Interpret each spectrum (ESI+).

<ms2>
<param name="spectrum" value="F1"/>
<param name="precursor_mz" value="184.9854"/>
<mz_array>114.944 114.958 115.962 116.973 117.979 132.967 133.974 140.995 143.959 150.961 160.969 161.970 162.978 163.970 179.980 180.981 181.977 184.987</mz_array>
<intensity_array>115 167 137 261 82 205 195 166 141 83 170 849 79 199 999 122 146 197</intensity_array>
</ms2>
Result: Likely inorganic or metal-containing ion. tR 597 s.

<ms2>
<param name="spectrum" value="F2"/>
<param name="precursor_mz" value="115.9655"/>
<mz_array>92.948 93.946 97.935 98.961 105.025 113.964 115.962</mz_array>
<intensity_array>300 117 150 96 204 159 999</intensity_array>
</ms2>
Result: Likely inorganic or metal-containing ion. A better scan would help confirm this. tR 598 s.

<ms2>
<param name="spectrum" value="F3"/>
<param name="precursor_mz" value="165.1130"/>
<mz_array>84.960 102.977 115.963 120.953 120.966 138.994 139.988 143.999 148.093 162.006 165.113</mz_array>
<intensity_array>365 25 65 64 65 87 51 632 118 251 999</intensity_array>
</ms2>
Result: Ion formula C8H13N4+; adduct and structure open. A better scan would help confirm this. Much of the strong signal is not assigned to this ion. tR 598 s.

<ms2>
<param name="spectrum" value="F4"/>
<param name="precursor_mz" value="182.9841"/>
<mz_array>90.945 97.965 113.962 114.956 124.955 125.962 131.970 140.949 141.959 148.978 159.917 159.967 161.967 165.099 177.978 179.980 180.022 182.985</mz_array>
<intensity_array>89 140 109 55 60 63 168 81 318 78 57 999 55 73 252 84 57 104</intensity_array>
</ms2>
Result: Likely inorganic or metal-containing ion. tR 600 s.

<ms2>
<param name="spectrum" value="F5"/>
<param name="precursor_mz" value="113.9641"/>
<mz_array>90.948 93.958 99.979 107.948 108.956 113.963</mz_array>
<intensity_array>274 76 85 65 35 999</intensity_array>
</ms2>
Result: Reads as iron adduct ion (FeC2H4NO+). A better scan would help confirm this. tR 600 s.

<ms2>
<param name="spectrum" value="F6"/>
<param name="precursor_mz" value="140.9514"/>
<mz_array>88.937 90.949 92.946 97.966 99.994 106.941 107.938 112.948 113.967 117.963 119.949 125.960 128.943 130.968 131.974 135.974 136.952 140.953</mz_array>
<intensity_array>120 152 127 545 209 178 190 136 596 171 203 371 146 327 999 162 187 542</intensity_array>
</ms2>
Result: Likely inorganic or metal-containing ion. A better scan would help confirm this. tR 601 s.

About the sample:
Mass spectrometer: maXis
Study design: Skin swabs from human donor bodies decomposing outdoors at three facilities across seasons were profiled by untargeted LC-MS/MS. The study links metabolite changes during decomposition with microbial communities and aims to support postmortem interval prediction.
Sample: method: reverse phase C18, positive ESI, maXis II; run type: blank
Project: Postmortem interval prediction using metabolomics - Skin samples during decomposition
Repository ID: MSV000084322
